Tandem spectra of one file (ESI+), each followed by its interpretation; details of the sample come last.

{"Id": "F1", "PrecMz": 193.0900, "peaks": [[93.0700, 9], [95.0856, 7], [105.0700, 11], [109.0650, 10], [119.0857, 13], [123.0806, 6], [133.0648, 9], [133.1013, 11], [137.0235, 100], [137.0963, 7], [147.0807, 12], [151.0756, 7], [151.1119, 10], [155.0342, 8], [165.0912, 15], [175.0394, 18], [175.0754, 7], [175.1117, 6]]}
No confident match or formula. RT = 4.6 min

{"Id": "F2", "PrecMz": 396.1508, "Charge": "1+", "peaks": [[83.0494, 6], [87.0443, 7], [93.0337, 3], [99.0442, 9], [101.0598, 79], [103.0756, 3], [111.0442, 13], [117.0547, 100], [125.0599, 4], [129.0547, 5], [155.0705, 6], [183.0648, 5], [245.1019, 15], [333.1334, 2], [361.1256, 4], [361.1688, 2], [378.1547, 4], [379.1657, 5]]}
Candidate ion formulas, none certain: C15H26NO11+ 0.88. If C15H26NO11+: main product ions: 245.1019 C11H17O6+, 183.0648 C9H11O4+, 155.0705 C8H11O3+, 129.0547 C6H9O3+, 117.0547 C5H9O3+, 111.0442 C6H7O2+, 101.0598 C5H9O2+, 99.0442 C5H7O2+, 87.0443 C4H7O2+, 83.0494 C5H7O+. RT = 4.6 min

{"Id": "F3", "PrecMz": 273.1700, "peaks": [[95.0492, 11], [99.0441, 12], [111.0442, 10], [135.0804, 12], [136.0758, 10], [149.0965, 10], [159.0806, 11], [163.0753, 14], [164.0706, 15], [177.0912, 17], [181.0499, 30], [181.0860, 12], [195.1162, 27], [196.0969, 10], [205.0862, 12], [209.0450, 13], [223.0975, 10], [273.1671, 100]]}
Small ions: 136.0758 C8H10NO+, 111.0442 C6H7O2+, 99.0441 C5H7O2+, 95.0492 C6H7O+. RT = 4.7 min

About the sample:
Source given for the study: environmental samples
Acquired on: Q Exactive
Study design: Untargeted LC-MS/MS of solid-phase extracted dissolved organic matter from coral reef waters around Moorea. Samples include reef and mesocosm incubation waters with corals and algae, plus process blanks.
Setting: coral reef, Moorea
Extract: solid-phase extraction (PPL)
Material: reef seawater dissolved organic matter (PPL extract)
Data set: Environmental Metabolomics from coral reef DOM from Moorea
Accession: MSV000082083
